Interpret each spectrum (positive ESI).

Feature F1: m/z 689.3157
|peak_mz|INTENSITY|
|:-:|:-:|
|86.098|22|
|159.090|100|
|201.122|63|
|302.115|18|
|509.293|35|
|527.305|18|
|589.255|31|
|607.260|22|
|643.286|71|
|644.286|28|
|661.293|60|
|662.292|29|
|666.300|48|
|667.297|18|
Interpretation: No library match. Formula: undetermined. Fragments with one fitting formula: 159.090 C10H11N2+. Often a marker: 159.090 (tryptophan immonium); isomers are possible. tR 304 s.

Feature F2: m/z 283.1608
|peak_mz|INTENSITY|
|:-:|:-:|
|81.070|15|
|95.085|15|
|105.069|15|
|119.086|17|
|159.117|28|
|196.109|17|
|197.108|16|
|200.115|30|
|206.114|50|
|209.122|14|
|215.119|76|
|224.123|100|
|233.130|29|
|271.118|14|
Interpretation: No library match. Formula: undetermined. Fragments with one fitting formula: 95.085 C7H11+, 81.070 C6H9+. tR 330 s.

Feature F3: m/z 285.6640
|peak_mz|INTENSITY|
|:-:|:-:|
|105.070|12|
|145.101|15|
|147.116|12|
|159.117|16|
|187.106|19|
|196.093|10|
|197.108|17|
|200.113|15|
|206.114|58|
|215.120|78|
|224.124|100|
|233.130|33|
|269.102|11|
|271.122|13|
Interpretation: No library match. Formula: undetermined. tR 330 s.

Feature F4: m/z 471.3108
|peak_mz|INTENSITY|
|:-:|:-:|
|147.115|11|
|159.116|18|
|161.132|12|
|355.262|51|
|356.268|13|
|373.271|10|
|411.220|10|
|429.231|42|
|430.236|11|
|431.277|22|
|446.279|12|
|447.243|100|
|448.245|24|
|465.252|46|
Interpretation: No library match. Formula: undetermined. Fragments with one fitting formula: 161.132 C12H17+, 159.116 C12H15+. tR 332 s.

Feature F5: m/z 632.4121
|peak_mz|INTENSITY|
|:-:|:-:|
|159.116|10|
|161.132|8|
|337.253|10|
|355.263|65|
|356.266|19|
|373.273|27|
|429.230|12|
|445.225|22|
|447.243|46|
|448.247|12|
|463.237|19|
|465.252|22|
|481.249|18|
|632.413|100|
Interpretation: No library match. Formula: undetermined. Fragments with one fitting formula: 161.132 C12H17+, 159.116 C12H15+. tR 334 s.

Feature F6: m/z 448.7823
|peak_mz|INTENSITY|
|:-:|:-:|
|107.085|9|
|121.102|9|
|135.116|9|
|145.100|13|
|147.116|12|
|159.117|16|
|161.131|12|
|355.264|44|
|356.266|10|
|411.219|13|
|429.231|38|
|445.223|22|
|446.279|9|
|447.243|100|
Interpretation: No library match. Formula: undetermined. Fragments with one fitting formula: 161.131 C12H17+, 147.116 C11H15+, 145.100 C11H13+, 135.116 C10H15+, 107.085 C8H11+. tR 335 s.

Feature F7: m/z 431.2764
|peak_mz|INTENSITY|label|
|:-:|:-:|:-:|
|85.030|6||
|107.084|5||
|109.100|5|C8H13+|
|121.099|7||
|135.118|10||
|145.100|6|C11H13+|
|147.116|7|C11H15+|
|159.115|12||
|355.262|12|C24H35O2+ (loss of H5NaO3)|
|356.267|6||
|428.299|7||
|429.257|14||
|429.309|7||
|431.276|100|C24H40NaO5+ precursor|
Interpretation: Best ion formula, uncertain: C24H40NaO5+. Confidence 0.80. tR 335 s.

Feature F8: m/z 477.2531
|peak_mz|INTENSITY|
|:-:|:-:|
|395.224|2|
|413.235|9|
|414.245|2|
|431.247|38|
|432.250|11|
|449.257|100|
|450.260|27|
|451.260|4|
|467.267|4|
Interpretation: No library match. Formula: undetermined. Neutral losses: CO to 449.257, CH2O2 to 431.247. tR 358 s.

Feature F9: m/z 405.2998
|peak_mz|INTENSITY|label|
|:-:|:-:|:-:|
|119.085|24|C9H11+|
|133.101|37|C10H13+|
|135.116|39|C10H15+|
|145.101|25|C11H13+|
|147.116|79|C11H15+|
|149.132|31|C11H17+|
|159.117|70|C12H15+|
|161.132|67|C12H17+|
|173.132|34|C13H17+|
|177.126|24|C12H17O+|
|187.147|31|C14H19+|
|213.163|28|C16H21+ (loss of C9H20O4)|
|337.252|31|C24H33O+ (loss of CH8O3)|
|369.278|100|C25H37O2+ (loss of 2 H2O)|
Interpretation: [M+H]+ of C25H40O4; probably COC(=O)CCC(C)C1CCC2C3CC(=O)C4CC(O)CCC4(C)C3CCC12C or a near isomer. Confidence 0.83. tR 368 s.
Chance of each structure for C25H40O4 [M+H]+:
COC(=O)CCC(C)C1CCC2C3C(=O)CC4CC(O)CCC4(C)C3CCC12C, p=24%
COC(=O)CCC(C)C1CCC2C3CC(=O)C4CC(O)CCC4(C)C3CCC12C, p=8%
not listed, p=68%

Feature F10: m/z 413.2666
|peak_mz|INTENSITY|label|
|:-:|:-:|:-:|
|109.101|8|C8H13+|
|119.085|19|C9H11+|
|135.116|12|C10H15+|
|137.132|8|C10H17+|
|147.119|16||
|161.133|8||
|175.148|8|C13H19+|
|189.162|6|C14H21+|
|201.161|11||
|215.178|9|C16H23+ (loss of C8H15NaO4)|
|229.202|6||
|243.210|6|C18H27+ (loss of C6H11NaO4)|
|411.253|16||
|413.266|100|C24H38NaO4+ precursor|
Interpretation: Tentatively 12-Ketolithocholic acid, CC(CCC(=O)O)C1CCC2C3CCC4CC(O)CCC4(C)C3CC(=O)C12C or a related isomer (C24H38O4, [M+Na]+). Another ion of the same compound would help confirm this. Confidence 0.51. tR 387 s.

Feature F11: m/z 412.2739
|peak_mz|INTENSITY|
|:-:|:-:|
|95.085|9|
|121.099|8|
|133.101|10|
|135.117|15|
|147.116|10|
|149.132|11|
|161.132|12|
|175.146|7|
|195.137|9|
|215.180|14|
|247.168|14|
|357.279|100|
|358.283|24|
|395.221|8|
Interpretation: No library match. Formula: undetermined. Fragments with one fitting formula: 161.132 C12H17+, 149.132 C11H17+, 147.116 C11H15+, 135.117 C10H15+, 133.101 C10H13+, 95.085 C7H11+. tR 393 s.

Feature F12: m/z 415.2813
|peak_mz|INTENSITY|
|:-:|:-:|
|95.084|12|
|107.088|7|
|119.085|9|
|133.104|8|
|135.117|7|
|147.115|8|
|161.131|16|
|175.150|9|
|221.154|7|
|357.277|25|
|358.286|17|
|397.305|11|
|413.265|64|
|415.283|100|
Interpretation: Composition C24H40NaO4+; not identified further. tR 395 s.

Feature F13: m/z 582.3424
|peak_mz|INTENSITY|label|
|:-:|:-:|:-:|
|142.941|4||
|146.059|100|C9H8NO+|
|147.063|11||
|147.116|4||
|159.117|5|C12H15+|
|174.054|79|C10H8NO2+|
|175.058|8||
|192.065|90|C10H10NO3+|
|193.068|12||
|252.266|5||
|259.173|4||
|355.263|77|C24H35O2+|
|356.267|21||
|494.290|7|C30H40NO5+ (loss of C4H8O2)|
Interpretation: Likely formula C34H47NO7 ([M+H]+, ion C34H48NO7+). This scan alone may not settle the call. Confidence 0.72. tR 400 s.
Chance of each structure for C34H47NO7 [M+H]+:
CC(CCC(=O)O)C1CCC2C3C(O)CC4CC(OC(=O)CC5C(=O)Nc6ccccc65)CCC4(C)C3CC(O)C12C (in silico), p=16%
not listed, p=84%

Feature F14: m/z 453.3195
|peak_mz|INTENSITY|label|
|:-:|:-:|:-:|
|93.071|2||
|115.036|16|C3H8NaO3+|
|121.101|2|C9H13+|
|137.058|2|C8H9O2+|
|149.134|2||
|198.129|3||
|337.205|3||
|361.270|5|C21H38NaO3+ (loss of C3H8O3)|
|453.318|100|C24H46NaO6+ precursor|
Interpretation: Likely formula C24H46O6 ([M+Na]+, ion C24H46NaO6+). This scan alone may not settle the call. Confidence 0.85. tR 438 s.

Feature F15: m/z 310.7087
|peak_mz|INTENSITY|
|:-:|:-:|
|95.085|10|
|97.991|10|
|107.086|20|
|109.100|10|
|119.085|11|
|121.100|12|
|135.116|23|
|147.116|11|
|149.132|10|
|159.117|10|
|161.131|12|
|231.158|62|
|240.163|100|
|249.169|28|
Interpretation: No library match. Formula: undetermined. Fragments with one fitting formula: 109.100 C8H13+, 107.086 C8H11+, 95.085 C7H11+. tR 464 s.

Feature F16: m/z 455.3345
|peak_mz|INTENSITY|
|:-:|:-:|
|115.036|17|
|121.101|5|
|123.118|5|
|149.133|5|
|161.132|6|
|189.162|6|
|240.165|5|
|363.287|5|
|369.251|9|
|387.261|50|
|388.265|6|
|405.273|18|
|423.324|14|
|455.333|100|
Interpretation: Best ion formula, uncertain: C24H48NaO6+. This scan alone may not settle the call. tR 465 s.

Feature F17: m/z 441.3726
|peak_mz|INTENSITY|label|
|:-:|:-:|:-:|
|95.085|100|C7H11+|
|107.085|50|C8H11+|
|109.101|53|C8H13+|
|119.085|52|C9H11+|
|121.100|79|C9H13+|
|133.101|76|C10H13+|
|135.116|91|C10H15+|
|147.116|74|C11H15+|
|149.132|79|C11H17+|
|159.116|51|C12H15+|
|161.131|72|C12H17+|
|163.148|75|C12H19+|
|175.147|55|C13H19+|
|203.179|79|C15H23+|
Interpretation: Composition C30H49O2+; not identified further. This scan alone may not settle the call. Confidence 0.95. tR 475 s.

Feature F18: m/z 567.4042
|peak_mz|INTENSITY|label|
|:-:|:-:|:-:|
|95.085|14|C7H11+|
|109.102|16||
|145.049|20|C6H9O4+|
|163.149|14||
|175.148|14|C13H19+|
|177.163|20|C13H21+|
|189.164|17|C14H21+|
|201.164|38|C15H21+|
|203.179|43|C15H23+|
|215.178|16|C16H23+|
|229.197|19||
|269.226|18|C20H29+|
|423.361|100|C30H47O+ (loss of C6H8O4)|
|424.368|30||
Interpretation: Best ion formula, uncertain: C36H55O5+. Confidence 0.88. tR 492 s.
Chance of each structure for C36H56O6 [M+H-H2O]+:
CC1=C(O)C(=O)CC(OC2CC(C)(C)CC3C4=CCC5C6(C)CCC(O)C(C)(CO)C6CCC5(C)C4(C)CCC23C)O1, p=14%
not listed, p=86%

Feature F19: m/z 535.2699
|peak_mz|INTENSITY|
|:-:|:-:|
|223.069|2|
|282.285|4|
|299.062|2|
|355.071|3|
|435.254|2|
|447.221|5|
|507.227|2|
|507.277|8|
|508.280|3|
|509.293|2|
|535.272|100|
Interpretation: Reads as siloxane background ion. This scan alone may not settle the call. Confidence 0.93. tR 532 s.

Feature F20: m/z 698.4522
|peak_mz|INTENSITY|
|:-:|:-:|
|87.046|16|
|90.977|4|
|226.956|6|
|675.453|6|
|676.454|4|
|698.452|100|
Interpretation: Reads as siloxane background ion. This scan alone may not settle the call. Confidence 0.93. tR 589 s.

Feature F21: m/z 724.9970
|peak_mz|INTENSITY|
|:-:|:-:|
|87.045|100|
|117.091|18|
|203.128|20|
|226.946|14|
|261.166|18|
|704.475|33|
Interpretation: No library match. Formula: undetermined. Fragments with one fitting formula: 117.091 C6H13O2+, 87.045 C4H7O2+. tR 597 s.

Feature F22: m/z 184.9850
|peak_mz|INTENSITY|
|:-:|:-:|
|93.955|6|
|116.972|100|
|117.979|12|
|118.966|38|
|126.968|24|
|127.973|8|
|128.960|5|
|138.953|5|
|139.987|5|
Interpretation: Reads as inorganic or metal-containing ion. Confidence 0.80. tR 631 s.

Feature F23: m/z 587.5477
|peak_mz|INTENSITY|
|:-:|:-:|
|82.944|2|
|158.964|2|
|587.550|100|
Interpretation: Composition C36H72N2NaO2+; not identified further. Another ion of the same compound would help confirm this. tR 635 s.

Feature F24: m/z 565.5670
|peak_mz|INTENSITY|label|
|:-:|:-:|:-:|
|90.977|7||
|190.903|4||
|281.294|15|C18H37N2+|
|282.279|100|C18H36NO+|
|283.280|19||
|299.305|20|C18H39N2O+|
|300.308|9||
|309.326|13|C20H41N2+|
|310.311|81|C20H40NO+|
|311.314|22||
|327.338|27||
|328.346|4||
|563.373|10||
|565.569|8|C36H73N2O2+ precursor|
Interpretation: Best ion formula, uncertain: C36H73N2O2+. This spectrum alone may not be enough to confirm it. Confidence 0.80. tR 636 s.
Chance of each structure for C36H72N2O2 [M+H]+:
N-[2-(hexadecanoylamino)ethyl]octadecanamide, CCCCCCCCCCCCCCCCCC(=O)NCCNC(=O)CCCCCCCCCCCCCCC, p=11%
CCCCCCCCCCCCCCCC(=O)NCCN(CC)C(=O)CCCCCCCCCCCCCCC (in silico), p=5%
not listed, p=84%

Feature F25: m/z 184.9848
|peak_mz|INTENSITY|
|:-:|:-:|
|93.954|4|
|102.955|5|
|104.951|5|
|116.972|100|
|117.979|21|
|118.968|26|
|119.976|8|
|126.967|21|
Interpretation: Reads as inorganic or metal-containing ion. Confidence 0.80. tR 661 s.

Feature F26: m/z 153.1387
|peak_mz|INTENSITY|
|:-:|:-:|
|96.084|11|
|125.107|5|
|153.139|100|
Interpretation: Composition C9H17N2+; not identified further. This scan alone may not settle the call. tR 681 s.

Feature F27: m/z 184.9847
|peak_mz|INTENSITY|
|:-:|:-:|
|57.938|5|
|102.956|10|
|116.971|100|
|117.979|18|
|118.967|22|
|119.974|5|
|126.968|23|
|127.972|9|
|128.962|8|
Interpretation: Reads as inorganic or metal-containing ion. Confidence 0.80. tR 694 s.

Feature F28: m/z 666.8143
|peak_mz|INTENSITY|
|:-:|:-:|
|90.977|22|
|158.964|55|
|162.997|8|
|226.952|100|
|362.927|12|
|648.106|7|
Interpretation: Reads as inorganic or metal-containing ion. Confidence 0.80. tR 697 s.

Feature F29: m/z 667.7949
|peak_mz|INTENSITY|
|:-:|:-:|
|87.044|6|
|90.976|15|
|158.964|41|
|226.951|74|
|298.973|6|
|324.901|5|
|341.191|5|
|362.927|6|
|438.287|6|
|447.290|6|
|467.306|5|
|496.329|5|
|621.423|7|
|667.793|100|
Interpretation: Reads as inorganic or metal-containing ion. Confidence 0.80. tR 709 s.

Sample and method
Sample origin: Mus musculus
Instrument: maXis
Preparation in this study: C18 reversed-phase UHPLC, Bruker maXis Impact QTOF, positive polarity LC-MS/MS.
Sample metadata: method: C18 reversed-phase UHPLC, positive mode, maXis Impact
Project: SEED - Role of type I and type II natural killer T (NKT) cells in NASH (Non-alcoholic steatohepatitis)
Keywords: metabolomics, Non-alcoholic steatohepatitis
